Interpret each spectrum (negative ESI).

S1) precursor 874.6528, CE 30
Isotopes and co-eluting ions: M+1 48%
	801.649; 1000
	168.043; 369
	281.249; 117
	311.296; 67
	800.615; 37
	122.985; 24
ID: The ion is C48H93NO10P-. Elutes at 16.9 min.

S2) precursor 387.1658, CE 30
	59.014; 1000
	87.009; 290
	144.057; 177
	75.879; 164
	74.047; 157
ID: Ion formula probably C18H27O9-. Confidence 0.89. The spectrum may be mixed. Elutes at 16.9 min.
Assigned peaks: 87.009 C3H3O3- | 59.014 C2H3O2-

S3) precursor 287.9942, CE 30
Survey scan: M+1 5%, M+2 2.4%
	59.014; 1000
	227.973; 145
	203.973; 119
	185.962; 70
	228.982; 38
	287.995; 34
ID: Ranked ion formulas (unconfirmed): C8H8N3O5P2- 0.64; C6H11NO8PS- 0.21. If right, neutral C8H9N3O5P2, [M-H]-. Assuming C8H8N3O5P2-: main product ions: 227.973 C6H4N3O3P2-, 203.973 C4H4N3O3P2-, 59.014 C2H3O2-. Neutral losses: C2H4O2 to 227.973. Elutes at 16.9 min.

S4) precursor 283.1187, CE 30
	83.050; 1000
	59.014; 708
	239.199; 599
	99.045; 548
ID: Ion formula probably C14H19O6-. Confidence 0.54. The spectrum may be mixed. Elutes at 16.9 min.
Assigned peaks: 99.045 C5H7O2- (C9H12O4 lost) | 83.050 C5H7O- | 59.014 C2H3O2-

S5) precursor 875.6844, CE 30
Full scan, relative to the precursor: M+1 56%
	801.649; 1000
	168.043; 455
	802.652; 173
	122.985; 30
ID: Probably SM 41:1;O3, C46H93N2O7P, as [M+CH3COO]-. Confidence 0.86. Elutes at 16.9 min.
Assigned peaks: 801.649 C45H90N2O7P- (C3H6O2 lost) | 168.043 C4H11NO4P-

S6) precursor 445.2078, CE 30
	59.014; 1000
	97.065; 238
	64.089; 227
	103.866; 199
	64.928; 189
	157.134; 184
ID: Ion formula probably C21H33O10-. This ion alone may not settle the call. Confidence 0.87. The spectrum may be mixed. Elutes at 16.9 min.
Assigned peaks: 97.065 C6H9O- | 59.014 C2H3O2-

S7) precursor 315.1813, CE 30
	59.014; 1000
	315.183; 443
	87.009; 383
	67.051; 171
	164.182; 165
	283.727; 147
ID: Ion formula probably C16H27O6-. Confidence 0.85. The spectrum may be mixed. Elutes at 16.9 min.
Assigned peaks: 315.183 C16H27O6- precursor | 87.009 C3H3O3- | 59.014 C2H3O2-

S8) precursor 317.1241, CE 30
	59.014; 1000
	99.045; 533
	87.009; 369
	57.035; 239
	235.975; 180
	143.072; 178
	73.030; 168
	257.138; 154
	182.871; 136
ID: Ion formula probably C14H21O8-. Confidence 0.57. The spectrum may be mixed. Elutes at 16.9 min.
Assigned peaks: 143.072 C7H11O3- (C7H10O5 lost) | 99.045 C5H7O2- | 87.009 C3H3O3- | 73.030 C3H5O2- | 59.014 C2H3O2- | 57.035 C3H5O-

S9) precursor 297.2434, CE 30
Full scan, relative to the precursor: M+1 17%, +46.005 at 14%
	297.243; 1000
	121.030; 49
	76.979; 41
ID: The ion is C18H33O3-. A better scan would help confirm this. Elutes at 16.9 min.

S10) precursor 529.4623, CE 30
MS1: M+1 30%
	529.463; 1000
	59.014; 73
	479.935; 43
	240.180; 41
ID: Ion formula probably C35H61O3-. A better scan would help confirm this. Elutes at 16.9 min.

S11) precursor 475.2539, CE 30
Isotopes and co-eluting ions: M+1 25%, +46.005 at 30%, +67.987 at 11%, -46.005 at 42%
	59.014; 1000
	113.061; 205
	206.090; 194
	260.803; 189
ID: The ion is C23H39O10-. A better scan would help confirm this. Confidence 0.91. Elutes at 16.9 min.
Assigned peaks: 113.061 C6H9O2- | 59.014 C2H3O2-

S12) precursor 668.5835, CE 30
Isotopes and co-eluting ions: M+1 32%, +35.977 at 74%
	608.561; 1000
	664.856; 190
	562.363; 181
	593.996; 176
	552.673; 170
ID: Ion formula probably C40H78NO6-. Confidence 0.85. Elutes at 16.9 min.
Assigned peaks: 608.561 C38H74NO4- (C2H4O2 lost)

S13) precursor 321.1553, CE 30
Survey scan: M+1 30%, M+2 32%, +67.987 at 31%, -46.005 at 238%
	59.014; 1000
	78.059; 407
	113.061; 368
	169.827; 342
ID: Ion formula probably C14H25O8-. Confidence 0.90. Elutes at 16.9 min.
Assigned peaks: 113.061 C6H9O2- | 59.014 C2H3O2-

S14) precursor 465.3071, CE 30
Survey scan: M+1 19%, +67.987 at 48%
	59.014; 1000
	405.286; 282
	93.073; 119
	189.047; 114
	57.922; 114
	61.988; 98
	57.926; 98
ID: Neutral losses: C2H4O2 to 405.286. Elutes at 16.9 min.

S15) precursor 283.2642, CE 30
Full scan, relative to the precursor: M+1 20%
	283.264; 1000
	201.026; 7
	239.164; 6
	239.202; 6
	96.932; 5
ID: Ion formula probably C18H35O2-. Elutes at 16.9 min.

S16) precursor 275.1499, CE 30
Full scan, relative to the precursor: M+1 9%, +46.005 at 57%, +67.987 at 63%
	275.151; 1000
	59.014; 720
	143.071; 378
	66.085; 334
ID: Ion formula probably C13H23O6-. Confidence 0.90. Elutes at 16.9 min.
Assigned peaks: 275.151 C13H23O6- precursor | 143.071 C7H11O3- (C6H12O3 lost) | 59.014 C2H3O2-

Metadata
Organism or sample type: Caenorhabditis elegans
Instrument: Thermo Orbitrap ID-X Tribrid
Genotype: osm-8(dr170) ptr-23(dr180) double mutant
Material: whole worms (day 1 adults)
Time: day 1 adult
Method: negative mode lipidomics, C18
Medium: NGM plates with OP50, 51 mM NaCl
Sample metadata: sample source: C.Elegans tissue
Dataset: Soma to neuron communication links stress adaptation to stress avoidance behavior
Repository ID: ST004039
